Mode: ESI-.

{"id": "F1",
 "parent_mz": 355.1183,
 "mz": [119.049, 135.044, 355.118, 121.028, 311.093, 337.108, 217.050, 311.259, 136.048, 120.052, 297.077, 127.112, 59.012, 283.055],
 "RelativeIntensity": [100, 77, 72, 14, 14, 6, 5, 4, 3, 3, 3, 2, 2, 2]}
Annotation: Ion C20H19O6-, likely [M-H]- of C20H20O6; structure open. Energy setting: 27.5.

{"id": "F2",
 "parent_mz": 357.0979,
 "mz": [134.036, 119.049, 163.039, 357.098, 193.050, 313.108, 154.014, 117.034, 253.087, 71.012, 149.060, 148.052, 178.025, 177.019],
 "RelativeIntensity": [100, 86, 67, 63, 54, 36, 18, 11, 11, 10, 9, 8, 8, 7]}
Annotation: Ion formula probably C19H17O7-. This spectrum alone may not be enough to confirm it. Energy setting: 27.5.

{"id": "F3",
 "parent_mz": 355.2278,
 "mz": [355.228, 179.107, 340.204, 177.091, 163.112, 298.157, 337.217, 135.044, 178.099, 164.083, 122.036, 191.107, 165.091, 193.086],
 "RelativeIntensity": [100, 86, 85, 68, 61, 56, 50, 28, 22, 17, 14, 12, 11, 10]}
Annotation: Losses from the precursor: H2O to 337.217. Fragments with one fitting formula: 122.036 C5H4N3O-. Energy setting: 27.5.

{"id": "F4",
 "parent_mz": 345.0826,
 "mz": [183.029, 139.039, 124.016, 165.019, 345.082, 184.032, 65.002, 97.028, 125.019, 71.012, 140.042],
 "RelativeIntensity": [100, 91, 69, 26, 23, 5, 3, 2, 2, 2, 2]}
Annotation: Ion C14H17O10-, likely [M-H]- of C14H18O10; structure open. Energy setting: 27.5.

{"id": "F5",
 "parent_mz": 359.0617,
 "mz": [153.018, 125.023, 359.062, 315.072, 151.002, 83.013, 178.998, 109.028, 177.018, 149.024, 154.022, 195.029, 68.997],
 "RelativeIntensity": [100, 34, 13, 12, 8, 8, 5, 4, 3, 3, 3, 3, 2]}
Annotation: Candidate ion formulas, none certain: C16H12FN4O3S- (score 0.45, explains 93%). Losses from the precursor: CO2 to 315.072. Energy setting: 27.5.

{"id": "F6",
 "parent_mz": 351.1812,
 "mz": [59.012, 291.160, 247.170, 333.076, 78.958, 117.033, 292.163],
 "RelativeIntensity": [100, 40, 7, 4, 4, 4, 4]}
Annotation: The ion is C19H27O6-. Energy setting: 27.5.

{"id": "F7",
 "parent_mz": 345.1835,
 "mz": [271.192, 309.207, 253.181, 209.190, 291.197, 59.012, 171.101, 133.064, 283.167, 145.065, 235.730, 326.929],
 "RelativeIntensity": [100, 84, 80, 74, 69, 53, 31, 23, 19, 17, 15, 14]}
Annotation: Ion formula probably C18H30ClO4-. Energy setting: 27.5.
Peak formulas, by exact mass: 309.207 C18H29O4- (loss of HCl); 291.197 C18H27O3- (loss of H3ClO); 271.192 C15H27O4- (loss of C3H3Cl); 253.181 C15H25O3- (loss of C3H5ClO); 145.065 C10H9O-

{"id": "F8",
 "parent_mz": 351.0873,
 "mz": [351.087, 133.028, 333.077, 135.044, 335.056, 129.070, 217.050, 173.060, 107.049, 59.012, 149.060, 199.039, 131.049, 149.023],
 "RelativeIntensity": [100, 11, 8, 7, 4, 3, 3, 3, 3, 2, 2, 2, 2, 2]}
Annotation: The ion is C20H15O6-. Energy setting: 27.5.

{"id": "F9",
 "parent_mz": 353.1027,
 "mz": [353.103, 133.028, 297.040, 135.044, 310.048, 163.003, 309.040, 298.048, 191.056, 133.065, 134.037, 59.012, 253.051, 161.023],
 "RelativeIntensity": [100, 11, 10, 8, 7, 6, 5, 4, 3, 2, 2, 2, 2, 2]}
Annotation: The ion is C20H17O6-. Energy setting: 27.5.
Peak formulas, by exact mass: 353.103 precursor; 310.048 C17H10O6-•; 309.040 C17H9O6- (loss of C3H8); 298.048 C16H10O6-•; 297.040 C16H9O6- (loss of C4H8); 253.051 C15H9O4-; 134.037 C8H6O2-•; 133.065 C9H9O-

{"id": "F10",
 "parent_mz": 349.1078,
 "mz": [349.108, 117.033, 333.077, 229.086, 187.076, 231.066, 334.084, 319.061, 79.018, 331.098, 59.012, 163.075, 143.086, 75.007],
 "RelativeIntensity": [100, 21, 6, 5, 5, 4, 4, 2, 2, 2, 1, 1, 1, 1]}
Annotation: Ion C21H17O5-, likely [M-H]- of C21H18O5; structure open. Energy setting: 27.5.
Peak formulas, by exact mass: 349.108 precursor; 334.084 C20H14O5-•; 333.077 C20H13O5- (loss of CH4); 331.098 C21H15O4- (loss of H2O); 319.061 C19H11O5- (loss of C2H6); 231.066 C13H11O4-; 229.086 C14H13O3-; 187.076 C12H11O2-

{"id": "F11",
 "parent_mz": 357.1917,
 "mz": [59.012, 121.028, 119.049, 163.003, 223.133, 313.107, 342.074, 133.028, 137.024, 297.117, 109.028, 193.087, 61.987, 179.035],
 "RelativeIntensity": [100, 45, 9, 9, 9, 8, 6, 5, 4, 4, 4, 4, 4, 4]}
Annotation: Ion formula probably C18H29O7-. This spectrum alone may not be enough to confirm it. Energy setting: 27.5.

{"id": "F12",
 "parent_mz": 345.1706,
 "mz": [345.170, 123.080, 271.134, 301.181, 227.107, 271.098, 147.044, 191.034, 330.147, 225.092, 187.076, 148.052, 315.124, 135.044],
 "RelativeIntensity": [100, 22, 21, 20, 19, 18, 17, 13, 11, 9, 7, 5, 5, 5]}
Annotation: The ion is C20H25O5-. Energy setting: 27.5.
Peak formulas, by exact mass: 345.170 precursor; 330.147 C19H22O5-•; 315.124 C18H19O5- (loss of C2H6); 301.181 C19H25O3- (loss of CO2); 271.134 C17H19O3- (loss of C3H6O2); 271.098 C16H15O4- (loss of C4H10O); 227.107 C15H15O2-; 225.092 C15H13O2-; 191.034 C10H7O4-; 187.076 C12H11O2-; 148.052 C9H8O2-•; 135.044 C8H7O2-

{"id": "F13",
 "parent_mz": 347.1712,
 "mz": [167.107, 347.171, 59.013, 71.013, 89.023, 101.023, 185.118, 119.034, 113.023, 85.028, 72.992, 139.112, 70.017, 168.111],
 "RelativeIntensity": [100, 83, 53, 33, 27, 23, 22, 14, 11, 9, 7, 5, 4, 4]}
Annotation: Losses from the precursor: C6H10O5 to 185.118. Fragments with one fitting formula: 139.112 C9H15O-. Energy setting: 27.5.

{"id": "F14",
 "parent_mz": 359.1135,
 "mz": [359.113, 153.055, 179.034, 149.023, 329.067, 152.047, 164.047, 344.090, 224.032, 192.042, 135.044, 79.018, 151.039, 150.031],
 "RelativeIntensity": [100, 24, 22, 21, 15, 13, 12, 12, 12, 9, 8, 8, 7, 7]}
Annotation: The ion is C19H19O7-. Energy setting: 27.5.
Peak formulas, by exact mass: 359.113 precursor; 344.090 C18H16O7-•; 329.067 C17H13O7- (loss of C2H6); 224.032 C10H8O6-•; 192.042 C10H8O4-•; 179.034 C9H7O4-; 151.039 C8H7O3-; 150.031 C8H6O3-•

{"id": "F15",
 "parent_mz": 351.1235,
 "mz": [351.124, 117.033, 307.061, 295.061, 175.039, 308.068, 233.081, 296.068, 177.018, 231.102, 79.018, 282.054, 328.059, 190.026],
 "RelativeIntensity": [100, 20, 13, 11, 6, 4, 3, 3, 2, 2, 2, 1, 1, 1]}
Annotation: Ion C21H19O5-, likely [M-H]- of C21H20O5; structure open. Energy setting: 27.5.
Peak formulas, by exact mass: 351.124 precursor; 307.061 C18H11O5- (loss of C3H8); 296.068 C17H12O5-•; 295.061 C17H11O5- (loss of C4H8); 233.081 C13H13O4-; 231.102 C14H15O3-; 175.039 C10H7O3-

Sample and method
Study organism: Cyperus rotundus
Instrument: Q Exactive
Project: Reference metabolome of Cyperus rotundus, several tissues, redundant spectra removed
